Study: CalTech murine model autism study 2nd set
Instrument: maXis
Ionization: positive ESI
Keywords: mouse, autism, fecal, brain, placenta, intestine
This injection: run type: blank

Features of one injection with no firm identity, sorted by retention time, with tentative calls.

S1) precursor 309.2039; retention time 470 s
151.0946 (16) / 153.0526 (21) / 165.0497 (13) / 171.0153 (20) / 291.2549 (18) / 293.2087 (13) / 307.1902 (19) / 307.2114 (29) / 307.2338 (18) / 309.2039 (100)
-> Unknown.

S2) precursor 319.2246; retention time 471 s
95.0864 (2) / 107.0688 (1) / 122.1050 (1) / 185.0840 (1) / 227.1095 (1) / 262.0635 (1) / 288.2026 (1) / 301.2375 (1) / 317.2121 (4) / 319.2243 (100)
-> The ion is C18H32NaO3+. Another ion of the same compound would help confirm this.

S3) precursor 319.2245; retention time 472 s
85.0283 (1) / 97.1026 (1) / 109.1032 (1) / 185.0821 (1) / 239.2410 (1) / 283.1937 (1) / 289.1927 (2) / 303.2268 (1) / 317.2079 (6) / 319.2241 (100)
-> The ion is C18H32NaO3+. Another ion of the same compound would help confirm this.

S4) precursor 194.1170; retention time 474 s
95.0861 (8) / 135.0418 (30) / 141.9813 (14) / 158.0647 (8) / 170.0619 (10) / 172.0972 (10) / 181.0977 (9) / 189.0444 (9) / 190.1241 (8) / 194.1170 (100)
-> The ion is C11H16NO2+. A better scan would help confirm this.

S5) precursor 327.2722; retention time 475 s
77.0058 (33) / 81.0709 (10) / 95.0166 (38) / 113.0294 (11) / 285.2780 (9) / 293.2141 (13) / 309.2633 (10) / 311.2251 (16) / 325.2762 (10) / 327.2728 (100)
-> Losses from the precursor: H2O to 309.2633. Low-mass fragments fit 81.0709 C6H9+.

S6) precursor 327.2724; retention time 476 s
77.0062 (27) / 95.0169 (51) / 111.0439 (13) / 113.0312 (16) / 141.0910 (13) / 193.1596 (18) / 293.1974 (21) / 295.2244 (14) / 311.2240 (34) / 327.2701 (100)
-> Unassigned.

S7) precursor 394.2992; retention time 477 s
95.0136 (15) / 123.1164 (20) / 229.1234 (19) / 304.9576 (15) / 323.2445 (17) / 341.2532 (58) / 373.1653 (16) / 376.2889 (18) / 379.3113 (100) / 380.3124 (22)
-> Losses from the precursor: H2O to 376.2889. Low-mass fragments fit 95.0136 C5H3O2+.

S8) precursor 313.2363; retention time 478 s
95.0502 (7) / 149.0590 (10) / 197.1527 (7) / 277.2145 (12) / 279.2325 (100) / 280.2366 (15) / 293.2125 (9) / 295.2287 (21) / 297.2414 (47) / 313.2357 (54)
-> Ion formula probably C18H33O4+.

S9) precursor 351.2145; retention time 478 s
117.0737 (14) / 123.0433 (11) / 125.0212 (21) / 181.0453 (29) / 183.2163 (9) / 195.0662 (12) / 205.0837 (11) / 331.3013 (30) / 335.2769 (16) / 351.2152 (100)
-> Ion formula probably C18H32NaO5+. This spectrum alone may not be enough to confirm it.

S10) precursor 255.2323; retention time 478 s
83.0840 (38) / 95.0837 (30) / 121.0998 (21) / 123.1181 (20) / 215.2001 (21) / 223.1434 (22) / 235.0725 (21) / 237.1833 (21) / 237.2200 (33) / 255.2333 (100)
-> The ion is C16H31O2+. Some main peaks are unassigned, so the spectrum may be mixed.

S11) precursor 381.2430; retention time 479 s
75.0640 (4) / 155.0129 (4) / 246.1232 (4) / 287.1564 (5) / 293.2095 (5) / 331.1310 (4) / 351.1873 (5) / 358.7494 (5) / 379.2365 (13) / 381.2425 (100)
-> No annotation.

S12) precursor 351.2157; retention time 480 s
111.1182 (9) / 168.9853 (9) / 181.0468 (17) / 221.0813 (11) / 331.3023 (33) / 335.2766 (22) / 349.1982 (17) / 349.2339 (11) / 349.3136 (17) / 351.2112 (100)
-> Low-mass fragments fit 111.1182 C8H15+.

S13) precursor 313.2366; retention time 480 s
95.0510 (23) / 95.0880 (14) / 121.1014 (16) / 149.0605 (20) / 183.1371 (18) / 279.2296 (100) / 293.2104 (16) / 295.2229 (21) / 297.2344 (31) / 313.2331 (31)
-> Ion formula probably C18H33O4+.

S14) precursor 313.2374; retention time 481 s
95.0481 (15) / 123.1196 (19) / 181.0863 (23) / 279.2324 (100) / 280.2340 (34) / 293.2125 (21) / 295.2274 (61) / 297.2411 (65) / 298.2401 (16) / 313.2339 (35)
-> Likely formula C18H32O4 ([M+H]+, ion C18H33O4+).

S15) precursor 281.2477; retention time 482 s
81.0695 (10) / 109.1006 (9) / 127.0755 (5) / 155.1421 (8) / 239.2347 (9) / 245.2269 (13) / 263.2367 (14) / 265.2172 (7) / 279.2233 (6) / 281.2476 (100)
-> The ion is C18H33O2+.

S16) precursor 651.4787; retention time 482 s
249.1833 (11) (C14H26NaO2+) / 319.2240 (26) (C18H32NaO3+) / 321.2409 (48) / 322.2471 (9) / 335.2198 (32) / 336.2220 (8) / 337.2344 (100) (C18H34NaO4+) / 338.2366 (26) / 339.2470 (10) / 351.2159 (16)
-> Ion formula probably C36H68NaO8+. (p = 0.55)

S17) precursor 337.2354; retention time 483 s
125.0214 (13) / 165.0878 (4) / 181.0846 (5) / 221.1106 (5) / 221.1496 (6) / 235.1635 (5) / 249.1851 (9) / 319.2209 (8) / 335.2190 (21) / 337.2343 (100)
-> Ranked ion formulas (unconfirmed): C18H34NaO4+ 0.09.

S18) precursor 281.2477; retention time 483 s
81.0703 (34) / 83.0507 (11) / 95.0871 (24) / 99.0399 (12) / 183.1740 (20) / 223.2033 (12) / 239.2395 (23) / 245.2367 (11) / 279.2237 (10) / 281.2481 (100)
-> The ion is C18H33O2+.

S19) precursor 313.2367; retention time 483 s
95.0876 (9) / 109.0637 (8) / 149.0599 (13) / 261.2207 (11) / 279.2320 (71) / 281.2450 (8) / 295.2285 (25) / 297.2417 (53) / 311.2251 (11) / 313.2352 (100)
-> Ion formula probably C18H33O4+.

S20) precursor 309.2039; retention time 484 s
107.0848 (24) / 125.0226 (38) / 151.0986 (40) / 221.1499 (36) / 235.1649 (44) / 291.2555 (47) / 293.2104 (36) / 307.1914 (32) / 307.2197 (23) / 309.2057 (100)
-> Ion formula probably C16H30NaO4+. Another ion of the same compound would help confirm this. Some main peaks are unassigned, so the spectrum may be mixed.

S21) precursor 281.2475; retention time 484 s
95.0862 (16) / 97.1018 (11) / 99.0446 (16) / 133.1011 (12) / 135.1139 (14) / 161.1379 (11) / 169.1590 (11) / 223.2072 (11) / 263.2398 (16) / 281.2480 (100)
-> The ion is C18H33O2+.

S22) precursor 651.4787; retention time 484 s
249.1828 (6) (C14H26NaO2+) / 319.2250 (9) / 321.2391 (21) (C18H34NaO3+) / 335.2181 (12) (C18H32NaO4+) / 337.1895 (8) / 337.2337 (100) (C18H34NaO4+) / 338.2389 (20) / 351.2143 (14) (C18H32NaO5+) / 355.2466 (7) / 367.2690 (6) (C18H39O7+)
-> Ion formula probably C36H68NaO8+. (p = 0.55)

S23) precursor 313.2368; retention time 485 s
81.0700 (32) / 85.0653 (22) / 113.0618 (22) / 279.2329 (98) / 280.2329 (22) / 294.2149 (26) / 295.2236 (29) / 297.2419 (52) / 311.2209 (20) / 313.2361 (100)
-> The ion is C18H33O4+.

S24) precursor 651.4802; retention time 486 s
221.1533 (6) / 319.2249 (13) / 321.2427 (21) / 335.2238 (11) (C20H31O4+) / 337.1946 (6) / 337.2357 (100) / 338.2421 (19) / 339.2398 (7) (C16H35O7+) / 351.2143 (28) (C18H32NaO5+) / 353.2344 (5) (C20H33O5+)
-> Ion formula probably C36H68NaO8+. (p = 0.55)

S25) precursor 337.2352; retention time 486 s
125.0200 (9) (C4H6NaO3+) / 153.0512 (4) (C6H10NaO3+) / 207.0997 (4) (C10H16NaO3+) / 207.1353 (5) (C11H20NaO2+) / 221.1521 (7) (C12H22NaO2+) / 235.1660 (6) (C13H24NaO2+) / 249.1838 (10) / 319.2259 (5) (C18H32NaO3+) / 335.2202 (23) / 337.2340 (100) (C18H34NaO4+ (precursor))
-> Ion formula probably C18H34NaO4+. Another ion of the same compound would help confirm this. (p = 0.62)

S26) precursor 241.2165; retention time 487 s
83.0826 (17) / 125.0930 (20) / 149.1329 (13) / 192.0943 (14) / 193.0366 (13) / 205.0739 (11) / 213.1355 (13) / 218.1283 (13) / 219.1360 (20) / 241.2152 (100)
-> Ion formula probably C15H29O2+.

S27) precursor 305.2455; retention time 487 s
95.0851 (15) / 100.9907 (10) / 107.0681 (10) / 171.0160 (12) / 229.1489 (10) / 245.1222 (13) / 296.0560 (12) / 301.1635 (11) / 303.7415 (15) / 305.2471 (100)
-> The ion is C18H34NaO2+. Another ion of the same compound would help confirm this.

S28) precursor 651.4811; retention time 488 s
125.0214 (4) / 195.0960 (5) / 319.2234 (12) (C18H32NaO3+) / 321.2399 (19) (C18H34NaO3+) / 322.2509 (5) / 335.2216 (16) / 337.2355 (100) / 338.2382 (18) / 339.2513 (8) / 351.2122 (14)
-> Ion formula probably C36H68NaO8+. (p = 0.55)

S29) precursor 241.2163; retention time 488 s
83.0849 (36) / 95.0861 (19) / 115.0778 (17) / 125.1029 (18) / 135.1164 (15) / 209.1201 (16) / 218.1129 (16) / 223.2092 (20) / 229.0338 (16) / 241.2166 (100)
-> The ion is C15H29O2+.

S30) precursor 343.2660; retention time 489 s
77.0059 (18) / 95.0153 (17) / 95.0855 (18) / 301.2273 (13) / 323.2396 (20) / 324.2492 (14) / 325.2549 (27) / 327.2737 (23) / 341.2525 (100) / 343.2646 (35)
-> Losses from the precursor: H2O to 325.2549. Low-mass fragments fit 95.0855 C7H11+.

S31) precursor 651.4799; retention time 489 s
249.1816 (7) (C14H26NaO2+) / 319.2242 (11) (C18H32NaO3+) / 321.2405 (10) / 335.2193 (12) (C18H32NaO4+) / 337.1974 (7) / 337.2344 (100) (C18H34NaO4+) / 338.2411 (16) / 351.2116 (8) / 353.2202 (7) (C16H33O8+) / 355.2448 (5)
-> Ion formula probably C36H68NaO8+. (p = 0.55)

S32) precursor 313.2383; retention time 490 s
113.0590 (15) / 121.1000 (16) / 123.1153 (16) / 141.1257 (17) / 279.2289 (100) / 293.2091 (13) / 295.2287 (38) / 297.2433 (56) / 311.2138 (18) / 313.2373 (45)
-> Likely formula C18H32O4 ([M+H]+, ion C18H33O4+).

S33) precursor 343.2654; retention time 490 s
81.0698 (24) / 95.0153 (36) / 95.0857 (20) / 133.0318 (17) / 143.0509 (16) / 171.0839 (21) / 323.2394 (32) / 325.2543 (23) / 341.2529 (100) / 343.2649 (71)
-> Losses from the precursor: H2O to 325.2543. Low-mass fragments fit 95.0857 C7H11+, 81.0698 C6H9+.

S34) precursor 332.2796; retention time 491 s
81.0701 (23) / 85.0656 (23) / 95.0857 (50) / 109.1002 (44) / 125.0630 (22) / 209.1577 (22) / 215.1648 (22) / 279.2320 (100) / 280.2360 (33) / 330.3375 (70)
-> Ion formula probably C18H38NO4+.
